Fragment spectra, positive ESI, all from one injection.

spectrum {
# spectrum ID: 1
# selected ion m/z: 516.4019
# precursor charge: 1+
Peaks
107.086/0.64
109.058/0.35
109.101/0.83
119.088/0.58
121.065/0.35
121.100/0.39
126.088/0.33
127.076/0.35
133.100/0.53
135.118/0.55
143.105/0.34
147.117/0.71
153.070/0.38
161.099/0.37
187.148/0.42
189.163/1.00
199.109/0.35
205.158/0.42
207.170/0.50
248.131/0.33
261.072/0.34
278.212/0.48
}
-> Ion formula probably C32H54NO4+. The call may need more than this one scan. (p = 0.51). Eluted at 587 s.
Peak assignments: 278.212 C17H28NO2+ | 205.158 C14H21O+ | 189.163 C14H21+ | 187.148 C14H19+ | 153.070 C12H9+ | 147.117 C11H15+ | 143.105 C8H15O2+ | 133.100 C10H13+ | 127.076 C7H11O2+ | 121.100 C9H13+ | 121.065 C8H9O+ | 109.101 C8H13+ | 107.086 C8H11+

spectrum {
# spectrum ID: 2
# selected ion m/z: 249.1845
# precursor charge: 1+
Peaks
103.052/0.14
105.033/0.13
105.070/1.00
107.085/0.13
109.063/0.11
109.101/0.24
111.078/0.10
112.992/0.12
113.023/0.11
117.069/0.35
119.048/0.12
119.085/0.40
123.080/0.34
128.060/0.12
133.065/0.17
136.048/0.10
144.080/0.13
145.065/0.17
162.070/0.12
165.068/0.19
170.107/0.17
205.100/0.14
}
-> Ion C16H25O2+, likely [M+H]+ of C16H24O2; structure open. (p = 0.83). Eluted at 583 s.
Peak assignments: 133.065 C9H9O+ loss of C7H16O | 123.080 C8H11O+ loss of C8H14O | 119.085 C9H11+ loss of C7H14O2 | 119.048 C8H7O+ loss of C8H18O | 117.069 C9H9+ loss of C7H16O2 | 109.101 C8H13+ loss of C8H12O2 | 109.063 C7H9O+ loss of C9H16O | 107.085 C8H11+ loss of C8H14O2 | 105.070 C8H9+ loss of C8H16O2 | 105.033 C7H5O+ loss of C9H20O

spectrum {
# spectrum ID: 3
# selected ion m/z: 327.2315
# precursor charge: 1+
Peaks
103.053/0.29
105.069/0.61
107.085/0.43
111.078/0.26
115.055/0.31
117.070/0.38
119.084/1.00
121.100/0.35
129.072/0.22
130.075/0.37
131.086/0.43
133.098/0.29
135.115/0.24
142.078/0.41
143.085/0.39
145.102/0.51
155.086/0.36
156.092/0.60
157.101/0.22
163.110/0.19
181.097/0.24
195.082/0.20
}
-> Ion C22H31O2+, likely [M+H]+ of C22H30O2; structure open. This scan alone may not settle the call. (p = 0.77). Eluted at 585 s.
Chance of each structure for C22H30O2 [M+H]+: C#CC1(O)CCC2C3CCC4=C(C)C(=O)CCC4(C)C3CCC21C: 21% | C#CC1(O)CCC2C3CC=C4C=C(OC)CCC4(C)C3CCC21C: 8% | CC(=O)C1CCC2C3CCC4=CC(=O)C(C)CC4(C)C3=CCC12C: 7% | C#CC1(O)CCC2C3CCC4=CC(=O)CCC4(CC)C3CCC21C: 5% | C=C1CC2C(CCC3(C)C2C=CC3(C)O)C2(C)CCC(=O)C(C)=C12: 4% | other: 55%
Peak assignments: 163.110 C11H15O+ loss of C11H16O | 157.101 C12H13+ loss of C10H18O2 | 155.086 C12H11+ loss of C10H20O2 | 145.102 C11H13+ loss of C11H18O2 | 143.085 C11H11+ loss of C11H20O2 | 131.086 C10H11+ loss of C12H20O2 | 121.100 C9H13+ | 119.084 C9H11+ | 117.070 C9H9+ | 115.055 C9H7+ | 107.085 C8H11+ | 105.069 C8H9+ | 103.053 C8H7+

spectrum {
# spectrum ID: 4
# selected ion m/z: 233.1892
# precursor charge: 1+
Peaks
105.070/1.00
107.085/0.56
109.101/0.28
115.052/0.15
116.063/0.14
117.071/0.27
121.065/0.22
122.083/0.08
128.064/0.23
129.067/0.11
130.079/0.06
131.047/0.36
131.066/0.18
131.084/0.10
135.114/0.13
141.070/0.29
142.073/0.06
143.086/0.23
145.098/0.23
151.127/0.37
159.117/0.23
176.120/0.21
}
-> Ion formula probably C16H25O+. (p = 0.59). Eluted at 583 s.
Peak assignments: 159.117 C12H15+ loss of C4H10O | 131.084 C10H11+ loss of C6H14O | 121.065 C8H9O+ loss of C8H16 | 117.071 C9H9+ loss of C7H16O | 109.101 C8H13+ loss of C8H12O | 107.085 C8H11+ loss of C8H14O | 105.070 C8H9+ loss of C8H16O

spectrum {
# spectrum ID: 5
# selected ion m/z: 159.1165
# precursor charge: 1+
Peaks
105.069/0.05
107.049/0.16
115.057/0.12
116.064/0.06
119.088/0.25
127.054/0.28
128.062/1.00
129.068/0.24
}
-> Ion formula probably C12H15+. May be an in-source fragment. Some main peaks are unassigned, so the spectrum may be mixed. Eluted at 586 s.

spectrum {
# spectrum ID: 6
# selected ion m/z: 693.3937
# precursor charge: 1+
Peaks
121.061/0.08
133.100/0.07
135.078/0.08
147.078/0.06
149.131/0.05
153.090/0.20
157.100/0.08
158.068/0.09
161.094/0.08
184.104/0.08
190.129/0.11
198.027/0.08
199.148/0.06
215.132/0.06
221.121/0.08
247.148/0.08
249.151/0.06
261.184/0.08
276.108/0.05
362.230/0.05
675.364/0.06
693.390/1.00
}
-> By mass alone: 133.100 C10H13+. No formula scored well. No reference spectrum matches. Eluted at 587 s.

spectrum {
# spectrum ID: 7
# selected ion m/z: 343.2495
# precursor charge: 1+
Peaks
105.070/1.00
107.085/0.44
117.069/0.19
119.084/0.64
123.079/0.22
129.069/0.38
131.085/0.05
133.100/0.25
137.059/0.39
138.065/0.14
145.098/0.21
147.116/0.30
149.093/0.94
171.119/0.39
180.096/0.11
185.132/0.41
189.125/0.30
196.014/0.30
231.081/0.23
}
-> By mass alone: 133.100 C10H13+, 131.085 C10H11+, 129.069 C10H9+, 105.070 C8H9+. Formula candidates: C20H31N4O+ (72% of fragment height). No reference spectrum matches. Eluted at 584 s.

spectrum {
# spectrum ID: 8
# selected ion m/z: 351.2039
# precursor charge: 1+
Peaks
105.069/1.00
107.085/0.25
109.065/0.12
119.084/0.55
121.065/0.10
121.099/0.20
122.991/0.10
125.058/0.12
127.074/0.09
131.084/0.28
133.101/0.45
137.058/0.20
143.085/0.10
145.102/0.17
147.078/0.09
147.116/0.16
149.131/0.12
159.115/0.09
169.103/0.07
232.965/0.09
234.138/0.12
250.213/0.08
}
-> By mass alone: 133.101 C10H13+, 121.065 C8H9O+. No formula scored well. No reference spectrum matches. Eluted at 584 s.

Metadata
Sample origin: Oldenlandia diffusa
Mass spectrometer: 6545 Q-TOF LC/MS
Preparation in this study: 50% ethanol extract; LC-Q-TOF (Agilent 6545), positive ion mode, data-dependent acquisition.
Study design: Herbal medicine extract of Oldenlandia diffusa (BHSSC) was prepared with 50% ethanol and profiled by LC-Q-TOF in positive ion mode. Five replicate data-dependent acquisition runs are provided with no comparison groups.
Material: herbal medicine (traditional Chinese medicine) extract
Extract: 50% ethanol
Title: TCM BHSSC 50% EtOH extract Positive ion data
